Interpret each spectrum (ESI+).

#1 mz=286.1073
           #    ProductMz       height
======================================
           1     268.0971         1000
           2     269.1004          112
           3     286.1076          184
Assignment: Likely Coumarin 343, O=C(O)c1cc2cc3c4c(c2oc1=O)CCCN4CCC3 (C16H15NO4, [M+H]+). Likely class: Coumarins and derivatives. Observed at 6.2 min.
Assigned peaks: 268.0971 C16H14NO3+ (loss of H2O); 286.1076 C16H16NO4+ precursor
Ranked candidates for C16H15NO4 [M+H]+: Coumarin 343, O=C(O)c1cc2cc3c4c(c2oc1=O)CCCN4CCC3, p=0.81; none of these, p=0.19

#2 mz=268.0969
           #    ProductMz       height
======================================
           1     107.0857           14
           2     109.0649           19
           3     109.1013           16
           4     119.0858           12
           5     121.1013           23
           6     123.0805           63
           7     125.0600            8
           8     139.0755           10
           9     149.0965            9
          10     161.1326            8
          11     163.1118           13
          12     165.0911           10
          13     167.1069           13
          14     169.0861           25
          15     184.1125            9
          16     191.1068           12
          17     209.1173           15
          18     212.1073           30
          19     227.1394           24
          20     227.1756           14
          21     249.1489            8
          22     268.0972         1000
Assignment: Composition C16H14NO3+; not identified further. This scan alone may not settle the call. Observed at 6.5 min.

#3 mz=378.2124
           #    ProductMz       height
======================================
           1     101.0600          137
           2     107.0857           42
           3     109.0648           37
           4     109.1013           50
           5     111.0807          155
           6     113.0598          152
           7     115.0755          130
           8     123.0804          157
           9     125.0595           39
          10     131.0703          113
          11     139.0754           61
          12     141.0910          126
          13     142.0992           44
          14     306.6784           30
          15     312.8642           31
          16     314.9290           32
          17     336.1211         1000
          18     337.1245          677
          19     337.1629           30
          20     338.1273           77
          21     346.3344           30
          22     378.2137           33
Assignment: Best ion formula, uncertain: C17H32NO8+. This ion alone may not settle the call. Some main peaks are unassigned, so the spectrum may be mixed. Observed at 6.7 min.

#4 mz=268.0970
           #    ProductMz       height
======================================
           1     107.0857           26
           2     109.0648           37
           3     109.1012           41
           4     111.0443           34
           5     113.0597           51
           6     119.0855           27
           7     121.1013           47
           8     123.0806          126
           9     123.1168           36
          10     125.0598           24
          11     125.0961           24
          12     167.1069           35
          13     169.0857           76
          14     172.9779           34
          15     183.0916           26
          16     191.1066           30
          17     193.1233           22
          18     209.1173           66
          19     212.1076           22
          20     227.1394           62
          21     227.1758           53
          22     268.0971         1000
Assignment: Best ion formula, uncertain: C16H14NO3+. This scan alone may not settle the call. Observed at 6.7 min.

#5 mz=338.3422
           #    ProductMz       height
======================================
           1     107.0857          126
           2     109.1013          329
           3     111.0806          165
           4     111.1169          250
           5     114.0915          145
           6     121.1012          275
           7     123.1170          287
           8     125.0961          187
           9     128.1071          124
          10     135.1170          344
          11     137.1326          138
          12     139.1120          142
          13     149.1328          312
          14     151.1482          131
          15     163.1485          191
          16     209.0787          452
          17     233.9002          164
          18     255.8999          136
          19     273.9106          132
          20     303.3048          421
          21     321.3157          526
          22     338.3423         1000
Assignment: A weak lead: FA 22:1 amide, C22H43NO, [M+H]+. Observed at 8.1 min.
Assigned peaks: 107.0857 C8H11+; 109.1013 C8H13+; 111.0806 C7H11O+; 111.1169 C8H15+; 114.0915 C6H12NO+; 121.1012 C9H13+; 123.1170 C9H15+; 125.0961 C8H13O+; 128.1071 C7H14NO+; 135.1170 C10H15+; 137.1326 C10H17+; 139.1120 C9H15O+; 149.1328 C11H17+; 151.1482 C11H19+; 163.1485 C12H19+; 303.3048 C22H39+ (loss of H2O + NH3); 321.3157 C22H41O+ (loss of NH3); 338.3423 C22H44NO+ precursor

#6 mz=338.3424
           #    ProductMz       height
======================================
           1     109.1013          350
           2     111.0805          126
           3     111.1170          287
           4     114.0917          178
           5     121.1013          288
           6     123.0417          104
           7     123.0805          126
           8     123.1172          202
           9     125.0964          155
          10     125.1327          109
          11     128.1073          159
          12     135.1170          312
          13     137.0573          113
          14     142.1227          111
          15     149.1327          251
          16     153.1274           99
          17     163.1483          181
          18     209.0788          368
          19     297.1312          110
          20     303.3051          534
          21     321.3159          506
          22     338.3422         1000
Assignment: A weak lead: FA 22:1 amide, C22H43NO, [M+H]+. Observed at 8.2 min.
Assigned peaks: 109.1013 C8H13+; 111.0805 C7H11O+; 111.1170 C8H15+; 114.0917 C6H12NO+; 121.1013 C9H13+; 123.0805 C8H11O+; 123.1172 C9H15+; 125.0964 C8H13O+; 125.1327 C9H17+; 128.1073 C7H14NO+; 135.1170 C10H15+; 142.1227 C8H16NO+; 149.1327 C11H17+; 153.1274 C10H17O+; 163.1483 C12H19+; 303.3051 C22H39+ (loss of H2O + NH3); 321.3159 C22H41O+ (loss of NH3); 338.3422 C22H44NO+ precursor

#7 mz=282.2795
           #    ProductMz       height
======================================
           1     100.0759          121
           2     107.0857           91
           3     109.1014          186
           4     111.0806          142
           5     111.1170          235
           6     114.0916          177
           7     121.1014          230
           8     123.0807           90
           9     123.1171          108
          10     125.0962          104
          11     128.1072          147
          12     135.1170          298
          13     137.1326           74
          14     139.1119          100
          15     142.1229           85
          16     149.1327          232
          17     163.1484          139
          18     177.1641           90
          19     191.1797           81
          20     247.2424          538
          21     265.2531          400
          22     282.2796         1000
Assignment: A weak lead: FA 18:1 amide, C18H35NO, [M+H]+. Observed at 8.2 min.
Assigned peaks: 100.0759 C5H10NO+; 107.0857 C8H11+; 109.1014 C8H13+; 111.0806 C7H11O+; 111.1170 C8H15+; 114.0916 C6H12NO+; 121.1014 C9H13+; 123.0807 C8H11O+; 123.1171 C9H15+; 125.0962 C8H13O+; 128.1072 C7H14NO+; 135.1170 C10H15+; 137.1326 C10H17+; 139.1119 C9H15O+; 142.1229 C8H16NO+; 149.1327 C11H17+; 247.2424 C18H31+ (loss of H2O + NH3); 265.2531 C18H33O+ (loss of NH3); 282.2796 C18H36NO+ precursor

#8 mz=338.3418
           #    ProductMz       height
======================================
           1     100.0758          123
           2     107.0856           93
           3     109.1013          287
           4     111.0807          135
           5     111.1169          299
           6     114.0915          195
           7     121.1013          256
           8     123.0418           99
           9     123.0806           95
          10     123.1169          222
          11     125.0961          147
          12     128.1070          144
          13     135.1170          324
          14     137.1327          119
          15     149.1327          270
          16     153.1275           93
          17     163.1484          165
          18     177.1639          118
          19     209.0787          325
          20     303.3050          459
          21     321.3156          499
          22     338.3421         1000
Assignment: A weak lead: FA 22:1 amide, C22H43NO, [M+H]+. Observed at 8.3 min.
Assigned peaks: 100.0758 C5H10NO+; 107.0856 C8H11+; 109.1013 C8H13+; 111.0807 C7H11O+; 111.1169 C8H15+; 114.0915 C6H12NO+; 121.1013 C9H13+; 123.0806 C8H11O+; 123.1169 C9H15+; 125.0961 C8H13O+; 128.1070 C7H14NO+; 135.1170 C10H15+; 137.1327 C10H17+; 149.1327 C11H17+; 153.1275 C10H17O+; 163.1484 C12H19+; 177.1639 C13H21+; 303.3050 C22H39+ (loss of H2O + NH3); 321.3156 C22H41O+ (loss of NH3); 338.3421 C22H44NO+ precursor

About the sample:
Acquired on: Q Exactive
Run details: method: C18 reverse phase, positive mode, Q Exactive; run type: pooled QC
Study: Populus trees 153 microbial isolates
